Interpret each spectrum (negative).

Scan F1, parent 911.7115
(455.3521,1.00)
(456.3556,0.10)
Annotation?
Best ion formula, uncertain: C60H95O6-. CE 27.5.

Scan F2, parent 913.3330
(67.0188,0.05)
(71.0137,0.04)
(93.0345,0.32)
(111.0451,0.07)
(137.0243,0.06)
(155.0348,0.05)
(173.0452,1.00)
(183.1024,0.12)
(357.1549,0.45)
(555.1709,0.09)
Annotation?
Small ions: 111.0451 C6H7O2-, 93.0345 C6H5O-. Often a marker: 93.0345 (phenolate); isomers are possible. CE 27.5.

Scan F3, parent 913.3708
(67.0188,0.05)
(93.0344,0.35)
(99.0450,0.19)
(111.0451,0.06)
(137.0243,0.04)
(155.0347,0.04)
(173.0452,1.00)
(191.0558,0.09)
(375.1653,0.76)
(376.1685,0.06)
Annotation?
Small ions: 111.0451 C6H7O2-, 99.0450 C5H7O2-, 93.0344 C6H5O-. Often a marker: 93.0344 (phenolate); isomers are possible. CE 27.5.

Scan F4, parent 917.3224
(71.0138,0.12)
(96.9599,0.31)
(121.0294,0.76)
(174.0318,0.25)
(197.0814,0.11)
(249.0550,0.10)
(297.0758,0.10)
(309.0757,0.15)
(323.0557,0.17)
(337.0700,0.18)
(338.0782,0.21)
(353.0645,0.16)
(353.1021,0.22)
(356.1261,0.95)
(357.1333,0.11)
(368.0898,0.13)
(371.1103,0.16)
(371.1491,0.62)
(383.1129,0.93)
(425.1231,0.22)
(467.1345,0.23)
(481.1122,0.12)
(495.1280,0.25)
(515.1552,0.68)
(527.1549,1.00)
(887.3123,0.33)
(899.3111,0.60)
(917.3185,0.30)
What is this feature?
Losses from the precursor: CH2O to 887.3123. Small ions: 121.0294 C7H5O2-, 71.0138 C3H3O2-. CE 27.5.

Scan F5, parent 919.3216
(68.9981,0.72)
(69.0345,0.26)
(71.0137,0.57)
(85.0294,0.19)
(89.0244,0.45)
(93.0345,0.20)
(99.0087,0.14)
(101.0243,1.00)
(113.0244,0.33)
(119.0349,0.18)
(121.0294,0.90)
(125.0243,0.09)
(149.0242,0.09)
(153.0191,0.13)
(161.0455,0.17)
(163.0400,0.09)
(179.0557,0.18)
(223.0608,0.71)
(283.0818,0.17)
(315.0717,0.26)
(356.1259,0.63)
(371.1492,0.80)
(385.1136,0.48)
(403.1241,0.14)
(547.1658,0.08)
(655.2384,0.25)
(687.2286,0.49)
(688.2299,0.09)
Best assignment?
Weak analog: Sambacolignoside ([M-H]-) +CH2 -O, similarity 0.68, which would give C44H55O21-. Small ions: 121.0294 C7H5O2-, 101.0243 C4H5O3-, 71.0137 C3H3O2-. CE 27.5.

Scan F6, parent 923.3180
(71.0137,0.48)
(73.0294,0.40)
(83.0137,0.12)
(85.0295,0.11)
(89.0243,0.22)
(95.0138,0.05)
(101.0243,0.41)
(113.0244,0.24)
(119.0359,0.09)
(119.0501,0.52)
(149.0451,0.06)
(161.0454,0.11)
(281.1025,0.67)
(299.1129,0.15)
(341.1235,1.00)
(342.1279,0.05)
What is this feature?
Small ions: 119.0501 C8H7O-, 101.0243 C4H5O3-, 71.0137 C3H3O2-. CE 27.5.

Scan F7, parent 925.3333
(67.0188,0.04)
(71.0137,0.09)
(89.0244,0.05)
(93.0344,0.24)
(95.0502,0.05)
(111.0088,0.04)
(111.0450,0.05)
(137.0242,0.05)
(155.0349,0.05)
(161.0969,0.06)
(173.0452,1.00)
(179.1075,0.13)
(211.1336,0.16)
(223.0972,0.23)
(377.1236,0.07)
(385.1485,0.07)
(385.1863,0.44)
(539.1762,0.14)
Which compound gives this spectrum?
Small ions: 111.0450 C6H7O2-, 93.0344 C6H5O-, 71.0137 C3H3O2-. Often a marker: 93.0344 (phenolate); isomers are possible. CE 27.5.

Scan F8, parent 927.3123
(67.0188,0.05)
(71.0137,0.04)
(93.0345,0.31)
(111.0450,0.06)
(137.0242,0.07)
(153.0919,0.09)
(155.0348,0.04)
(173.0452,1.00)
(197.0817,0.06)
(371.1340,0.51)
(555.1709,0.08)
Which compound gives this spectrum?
Small ions: 111.0450 C6H7O2-, 93.0345 C6H5O-. Often a marker: 93.0345 (phenolate); isomers are possible. CE 27.5.

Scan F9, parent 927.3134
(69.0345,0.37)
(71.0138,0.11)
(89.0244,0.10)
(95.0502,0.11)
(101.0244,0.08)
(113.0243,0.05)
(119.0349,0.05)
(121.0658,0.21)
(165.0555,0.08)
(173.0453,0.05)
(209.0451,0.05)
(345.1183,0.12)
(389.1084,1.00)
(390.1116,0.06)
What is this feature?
Small ions: 121.0658 C8H9O-, 71.0138 C3H3O2-, 69.0345 C4H5O-. CE 27.5.

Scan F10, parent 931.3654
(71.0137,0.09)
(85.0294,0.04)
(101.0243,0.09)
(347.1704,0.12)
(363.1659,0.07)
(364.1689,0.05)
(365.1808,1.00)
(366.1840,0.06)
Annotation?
Small ions: 101.0243 C4H5O3-, 71.0137 C3H3O2-. CE 27.5.

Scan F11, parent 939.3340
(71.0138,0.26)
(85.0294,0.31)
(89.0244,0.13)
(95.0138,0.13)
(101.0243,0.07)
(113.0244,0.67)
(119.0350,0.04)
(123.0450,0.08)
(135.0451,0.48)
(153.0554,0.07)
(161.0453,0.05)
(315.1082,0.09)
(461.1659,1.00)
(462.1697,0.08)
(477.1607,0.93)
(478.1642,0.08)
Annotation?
Small ions: 113.0244 C5H5O3-, 85.0294 C4H5O2-, 71.0138 C3H3O2-. Often a marker: 113.0244 (hexuronic acid or hexose fragment); isomers are possible. CE 27.5.

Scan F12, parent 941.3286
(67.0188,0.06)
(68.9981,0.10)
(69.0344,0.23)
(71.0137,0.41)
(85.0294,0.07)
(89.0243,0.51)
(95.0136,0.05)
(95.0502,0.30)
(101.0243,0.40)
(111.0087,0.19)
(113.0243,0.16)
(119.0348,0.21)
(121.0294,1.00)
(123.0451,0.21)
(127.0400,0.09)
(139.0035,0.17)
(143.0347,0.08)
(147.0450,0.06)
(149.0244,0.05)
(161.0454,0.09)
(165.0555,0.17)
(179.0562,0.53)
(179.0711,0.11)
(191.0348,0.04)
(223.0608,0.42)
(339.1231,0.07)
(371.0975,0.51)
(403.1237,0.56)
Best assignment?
Best ion formula, uncertain: C43H57O23-. Confidence 0.78. CE 27.5.

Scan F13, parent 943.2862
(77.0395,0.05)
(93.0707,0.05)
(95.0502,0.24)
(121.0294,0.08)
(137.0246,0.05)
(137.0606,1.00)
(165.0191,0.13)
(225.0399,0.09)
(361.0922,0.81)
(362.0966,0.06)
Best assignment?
Small ions: 121.0294 C7H5O2-, 95.0502 C6H7O-. CE 27.5.

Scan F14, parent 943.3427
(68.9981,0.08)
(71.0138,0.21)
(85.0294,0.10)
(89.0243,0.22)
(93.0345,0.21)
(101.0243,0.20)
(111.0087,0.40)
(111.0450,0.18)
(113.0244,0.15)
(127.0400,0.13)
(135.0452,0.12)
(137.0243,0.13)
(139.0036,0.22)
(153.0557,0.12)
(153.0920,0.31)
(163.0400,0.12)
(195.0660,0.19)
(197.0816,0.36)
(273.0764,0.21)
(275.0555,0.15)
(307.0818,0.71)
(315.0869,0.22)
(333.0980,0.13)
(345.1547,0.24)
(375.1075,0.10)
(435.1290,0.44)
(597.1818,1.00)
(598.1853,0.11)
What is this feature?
Small ions: 111.0087 C5H3O3-, 93.0345 C6H5O-, 89.0243 C3H5O3-. Often a marker: 93.0345 (phenolate), 89.0243 (lactate); isomers are possible. CE 27.5.

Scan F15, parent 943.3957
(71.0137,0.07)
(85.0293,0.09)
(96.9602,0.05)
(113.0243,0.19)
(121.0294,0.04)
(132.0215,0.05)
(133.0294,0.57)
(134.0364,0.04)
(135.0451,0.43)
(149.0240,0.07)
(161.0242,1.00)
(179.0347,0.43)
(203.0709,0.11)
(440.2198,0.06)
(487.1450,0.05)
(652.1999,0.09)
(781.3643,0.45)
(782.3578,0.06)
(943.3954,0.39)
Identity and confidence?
Small ions: 113.0243 C5H5O3-, 85.0293 C4H5O2-, 71.0137 C3H3O2-. Often a marker: 113.0243 (hexuronic acid or hexose fragment); isomers are possible. CE 27.5.

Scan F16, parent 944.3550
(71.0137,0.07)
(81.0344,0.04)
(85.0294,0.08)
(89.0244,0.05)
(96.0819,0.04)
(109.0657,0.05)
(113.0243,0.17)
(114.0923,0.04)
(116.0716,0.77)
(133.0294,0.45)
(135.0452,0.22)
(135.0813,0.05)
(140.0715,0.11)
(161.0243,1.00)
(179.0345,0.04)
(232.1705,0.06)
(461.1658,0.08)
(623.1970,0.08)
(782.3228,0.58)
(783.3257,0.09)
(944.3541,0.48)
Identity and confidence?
Small ions: 116.0716 C5H10NO2-, 113.0243 C5H5O3-, 85.0294 C4H5O2-. Often a marker: 113.0243 (hexuronic acid or hexose fragment); isomers are possible. CE 27.5.

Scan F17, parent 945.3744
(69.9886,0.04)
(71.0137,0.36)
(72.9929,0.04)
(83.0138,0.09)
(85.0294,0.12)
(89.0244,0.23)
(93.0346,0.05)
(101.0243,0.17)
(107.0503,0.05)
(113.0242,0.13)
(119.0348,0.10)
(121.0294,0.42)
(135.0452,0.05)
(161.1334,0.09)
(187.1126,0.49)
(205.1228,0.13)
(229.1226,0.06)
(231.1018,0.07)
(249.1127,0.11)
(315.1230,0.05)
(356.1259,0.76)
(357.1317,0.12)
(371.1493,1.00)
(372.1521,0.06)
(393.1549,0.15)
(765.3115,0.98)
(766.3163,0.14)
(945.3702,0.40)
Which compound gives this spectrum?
Losses from the precursor: C6H12O6 to 765.3115. Small ions: 121.0294 C7H5O2-, 89.0244 C3H5O3-, 71.0137 C3H3O2-. Often a marker: 89.0244 (lactate); isomers are possible. CE 27.5.

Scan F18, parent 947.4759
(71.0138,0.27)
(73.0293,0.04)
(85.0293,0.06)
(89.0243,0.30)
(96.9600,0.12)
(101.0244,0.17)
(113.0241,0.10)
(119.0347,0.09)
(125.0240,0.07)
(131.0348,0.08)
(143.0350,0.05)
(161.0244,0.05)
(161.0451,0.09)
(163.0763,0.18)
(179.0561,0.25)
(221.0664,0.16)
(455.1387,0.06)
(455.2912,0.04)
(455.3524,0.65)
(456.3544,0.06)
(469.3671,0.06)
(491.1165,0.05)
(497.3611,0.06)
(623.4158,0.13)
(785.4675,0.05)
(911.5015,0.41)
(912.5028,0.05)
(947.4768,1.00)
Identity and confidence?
Losses from the precursor: HCl to 911.5015. Small ions: 101.0244 C4H5O3-, 89.0243 C3H5O3-, 71.0138 C3H3O2-. Often a marker: 89.0243 (lactate); isomers are possible. CE 27.5.

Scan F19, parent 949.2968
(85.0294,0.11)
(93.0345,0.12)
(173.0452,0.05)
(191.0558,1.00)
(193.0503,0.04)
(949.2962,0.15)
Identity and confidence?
Small ions: 93.0345 C6H5O-, 85.0294 C4H5O2-. CE 27.5.

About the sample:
Study organism: Osmanthus fragrans
Acquired on: Q Exactive
Title: Reference metabolome of Osmanthus fragrans, several tissues, redundant spectra removed
